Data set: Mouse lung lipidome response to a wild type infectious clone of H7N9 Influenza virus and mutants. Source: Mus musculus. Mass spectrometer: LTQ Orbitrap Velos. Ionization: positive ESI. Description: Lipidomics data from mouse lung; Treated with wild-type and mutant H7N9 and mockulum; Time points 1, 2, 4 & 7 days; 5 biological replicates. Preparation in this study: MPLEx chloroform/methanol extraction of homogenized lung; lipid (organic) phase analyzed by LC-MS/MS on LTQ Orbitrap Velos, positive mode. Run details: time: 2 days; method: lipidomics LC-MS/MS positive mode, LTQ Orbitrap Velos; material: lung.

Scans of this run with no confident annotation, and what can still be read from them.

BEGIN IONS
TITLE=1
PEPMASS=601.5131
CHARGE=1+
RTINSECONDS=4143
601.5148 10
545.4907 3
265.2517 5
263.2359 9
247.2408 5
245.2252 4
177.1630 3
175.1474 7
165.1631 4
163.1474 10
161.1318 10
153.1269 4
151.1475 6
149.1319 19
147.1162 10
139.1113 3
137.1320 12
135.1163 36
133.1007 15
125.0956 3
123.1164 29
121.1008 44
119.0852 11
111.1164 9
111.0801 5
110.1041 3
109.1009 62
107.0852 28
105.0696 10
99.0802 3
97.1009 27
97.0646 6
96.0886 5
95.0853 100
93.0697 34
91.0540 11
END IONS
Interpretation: Ion C39H69O4+, likely [M+H-H2O]+ of C39H70O5; structure open.
Annotated peaks: 601.5148: C39H69O4+ (precursor); 265.2517: C18H33O+; 263.2359: C18H31O+; 247.2408: C18H31+; 175.1474: C13H19+; 165.1631: C12H21+; 163.1474: C12H19+; 161.1318: C12H17+; 151.1475: C11H19+; 149.1319: C11H17+; 147.1162: C11H15+; 137.1320: C10H17+; 135.1163: C10H15+; 133.1007: C10H13+; 123.1164: C9H15+; 121.1008: C9H13+; 119.0852: C9H11+; 111.1164: C8H15+; 111.0801: C7H11O+; 109.1009: C8H13+; 107.0852: C8H11+; 105.0696: C8H9+; 97.1009: C7H13+; 97.0646: C6H9O+; 95.0853: C7H11+; 93.0697: C7H9+; 91.0540: C7H7+

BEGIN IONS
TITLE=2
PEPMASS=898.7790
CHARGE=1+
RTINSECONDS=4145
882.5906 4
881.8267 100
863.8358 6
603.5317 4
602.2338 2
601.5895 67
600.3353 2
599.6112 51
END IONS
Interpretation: Best ion formula, uncertain: C57H104NO6+. A better scan would help confirm this.
Annotated peaks: 603.5317: C39H71O4+; 601.5895: C41H77O2+; 599.6112: C42H79O+

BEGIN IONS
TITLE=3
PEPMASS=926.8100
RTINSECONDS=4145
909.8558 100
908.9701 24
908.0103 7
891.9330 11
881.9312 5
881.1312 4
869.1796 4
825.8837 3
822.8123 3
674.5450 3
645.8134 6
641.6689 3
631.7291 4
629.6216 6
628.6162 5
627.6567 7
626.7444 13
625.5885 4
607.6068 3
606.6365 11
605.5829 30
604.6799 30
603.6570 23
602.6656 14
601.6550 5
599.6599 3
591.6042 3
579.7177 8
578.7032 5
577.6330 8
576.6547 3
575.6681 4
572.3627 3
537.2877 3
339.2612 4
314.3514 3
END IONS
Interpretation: Best ion formula, uncertain: C59H108NO6+.

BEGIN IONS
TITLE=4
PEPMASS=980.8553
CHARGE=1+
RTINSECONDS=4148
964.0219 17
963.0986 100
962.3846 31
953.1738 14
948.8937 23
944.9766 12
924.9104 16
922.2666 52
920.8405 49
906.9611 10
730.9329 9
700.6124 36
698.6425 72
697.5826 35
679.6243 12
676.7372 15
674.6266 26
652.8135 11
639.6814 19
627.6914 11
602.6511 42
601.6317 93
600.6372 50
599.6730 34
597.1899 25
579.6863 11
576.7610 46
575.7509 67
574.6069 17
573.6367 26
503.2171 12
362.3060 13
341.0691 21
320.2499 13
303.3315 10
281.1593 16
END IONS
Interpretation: Best ion formula, uncertain: C63H114NO6+.

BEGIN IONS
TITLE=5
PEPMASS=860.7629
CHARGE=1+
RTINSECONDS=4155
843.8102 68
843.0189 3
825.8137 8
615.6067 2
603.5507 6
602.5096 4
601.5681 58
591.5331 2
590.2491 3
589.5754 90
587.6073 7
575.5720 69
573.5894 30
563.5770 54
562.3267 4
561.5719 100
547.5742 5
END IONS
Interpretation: Ion formula C54H102NO6+; adduct and structure open. A better scan would help confirm this.

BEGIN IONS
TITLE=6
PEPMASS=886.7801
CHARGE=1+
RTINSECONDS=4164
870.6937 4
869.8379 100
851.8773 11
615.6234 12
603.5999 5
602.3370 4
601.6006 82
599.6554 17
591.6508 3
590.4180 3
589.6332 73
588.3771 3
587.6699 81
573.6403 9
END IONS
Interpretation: Best ion formula, uncertain: C56H104NO6+.

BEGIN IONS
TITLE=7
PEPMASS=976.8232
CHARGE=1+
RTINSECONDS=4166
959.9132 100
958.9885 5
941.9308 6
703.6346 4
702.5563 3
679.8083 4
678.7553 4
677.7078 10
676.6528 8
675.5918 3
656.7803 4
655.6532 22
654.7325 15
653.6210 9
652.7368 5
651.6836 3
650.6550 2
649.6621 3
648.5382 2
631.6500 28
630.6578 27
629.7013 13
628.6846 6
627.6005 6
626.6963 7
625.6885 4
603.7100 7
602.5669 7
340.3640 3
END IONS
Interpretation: Best ion formula, uncertain: C61H111NNaO6+. Another ion of the same compound would help confirm this.

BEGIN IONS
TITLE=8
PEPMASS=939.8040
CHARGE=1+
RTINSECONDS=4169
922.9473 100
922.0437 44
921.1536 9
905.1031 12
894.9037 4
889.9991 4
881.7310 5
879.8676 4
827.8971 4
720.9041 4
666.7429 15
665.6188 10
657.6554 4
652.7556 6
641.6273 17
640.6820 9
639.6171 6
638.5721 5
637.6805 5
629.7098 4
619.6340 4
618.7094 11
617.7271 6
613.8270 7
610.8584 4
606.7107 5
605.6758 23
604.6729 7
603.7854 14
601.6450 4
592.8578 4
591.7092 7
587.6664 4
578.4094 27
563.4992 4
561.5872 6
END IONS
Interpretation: Best ion formula, uncertain: C59H107N2O6+. Another ion of the same compound would help confirm this. Some main peaks are unassigned, so the spectrum may be mixed.

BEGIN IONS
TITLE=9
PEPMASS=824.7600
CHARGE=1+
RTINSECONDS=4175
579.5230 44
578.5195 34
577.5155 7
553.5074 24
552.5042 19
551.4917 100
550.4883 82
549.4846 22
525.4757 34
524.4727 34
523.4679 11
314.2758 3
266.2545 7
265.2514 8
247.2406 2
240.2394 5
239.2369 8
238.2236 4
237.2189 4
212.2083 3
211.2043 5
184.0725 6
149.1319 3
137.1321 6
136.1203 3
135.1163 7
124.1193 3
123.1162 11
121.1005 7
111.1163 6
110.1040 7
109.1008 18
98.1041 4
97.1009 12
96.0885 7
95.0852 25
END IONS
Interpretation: By mass alone: 137.1321 C10H17+, 135.1163 C10H15+, 123.1162 C9H15+, 121.1005 C9H13+, 111.1163 C8H15+, 109.1008 C8H13+, 97.1009 C7H13+, 95.0852 C7H11+.

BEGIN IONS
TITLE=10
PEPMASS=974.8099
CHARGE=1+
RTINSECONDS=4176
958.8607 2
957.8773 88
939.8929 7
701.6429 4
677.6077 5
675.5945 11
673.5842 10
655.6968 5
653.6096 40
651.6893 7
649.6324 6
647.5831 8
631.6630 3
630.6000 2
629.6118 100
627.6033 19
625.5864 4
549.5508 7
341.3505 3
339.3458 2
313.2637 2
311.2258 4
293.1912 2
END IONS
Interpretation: Best ion formula, uncertain: C63H108NO6+.

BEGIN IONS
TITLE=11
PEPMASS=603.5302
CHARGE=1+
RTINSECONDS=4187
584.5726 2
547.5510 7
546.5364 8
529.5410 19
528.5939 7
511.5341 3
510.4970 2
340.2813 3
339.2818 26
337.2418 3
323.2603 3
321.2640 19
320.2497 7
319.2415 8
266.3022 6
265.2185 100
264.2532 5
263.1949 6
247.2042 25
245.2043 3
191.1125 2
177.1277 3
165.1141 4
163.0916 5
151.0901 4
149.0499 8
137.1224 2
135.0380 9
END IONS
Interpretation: Best ion formula, uncertain: C39H71O4+.

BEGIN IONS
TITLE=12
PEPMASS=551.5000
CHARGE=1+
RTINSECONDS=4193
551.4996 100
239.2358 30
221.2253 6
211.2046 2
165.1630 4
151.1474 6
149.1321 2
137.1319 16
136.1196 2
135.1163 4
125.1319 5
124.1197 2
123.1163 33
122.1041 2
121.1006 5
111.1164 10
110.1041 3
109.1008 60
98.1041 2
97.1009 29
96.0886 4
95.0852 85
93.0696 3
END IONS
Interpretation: Ion formula C35H67O4+; adduct and structure open. Likely class: Glycerolipids.
Annotated peaks: 551.4996: C35H67O4+ (precursor); 239.2358: C16H31O+; 221.2253: C16H29+; 165.1630: C12H21+; 151.1474: C11H19+; 137.1319: C10H17+; 135.1163: C10H15+; 125.1319: C9H17+; 123.1163: C9H15+; 121.1006: C9H13+; 111.1164: C8H15+; 109.1008: C8H13+; 97.1009: C7H13+; 95.0852: C7H11+

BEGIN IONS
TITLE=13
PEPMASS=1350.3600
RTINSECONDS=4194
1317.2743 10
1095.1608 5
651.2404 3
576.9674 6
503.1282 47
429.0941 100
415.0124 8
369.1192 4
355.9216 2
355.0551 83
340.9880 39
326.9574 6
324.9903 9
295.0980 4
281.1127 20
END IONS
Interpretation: Reads as siloxane background ion. A better scan would help confirm this.

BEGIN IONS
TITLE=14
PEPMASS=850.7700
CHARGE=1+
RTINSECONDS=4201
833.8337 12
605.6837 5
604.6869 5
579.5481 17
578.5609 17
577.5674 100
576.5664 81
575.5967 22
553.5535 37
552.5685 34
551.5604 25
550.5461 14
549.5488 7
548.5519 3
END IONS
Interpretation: Best ion formula, uncertain: C53H102NO6+. What was isolated is the M+2 isotope of that ion.

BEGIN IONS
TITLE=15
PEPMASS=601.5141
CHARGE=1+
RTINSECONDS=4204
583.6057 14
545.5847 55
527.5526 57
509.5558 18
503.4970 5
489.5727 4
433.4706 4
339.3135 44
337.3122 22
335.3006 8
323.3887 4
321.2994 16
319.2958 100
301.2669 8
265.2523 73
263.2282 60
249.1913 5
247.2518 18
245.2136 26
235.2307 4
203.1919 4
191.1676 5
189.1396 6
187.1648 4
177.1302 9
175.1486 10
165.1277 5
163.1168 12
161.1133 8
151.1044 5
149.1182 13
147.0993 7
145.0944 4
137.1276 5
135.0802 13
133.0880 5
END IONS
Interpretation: Best ion formula, uncertain: C39H69O4+. A better scan would help confirm this. Some main peaks are unassigned, so the spectrum may be mixed.

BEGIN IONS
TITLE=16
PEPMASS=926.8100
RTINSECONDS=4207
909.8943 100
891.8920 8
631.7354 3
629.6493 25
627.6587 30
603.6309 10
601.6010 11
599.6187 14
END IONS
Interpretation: Best ion formula, uncertain: C59H108NO6+. A better scan would help confirm this. Some main peaks are unassigned, so the spectrum may be mixed.
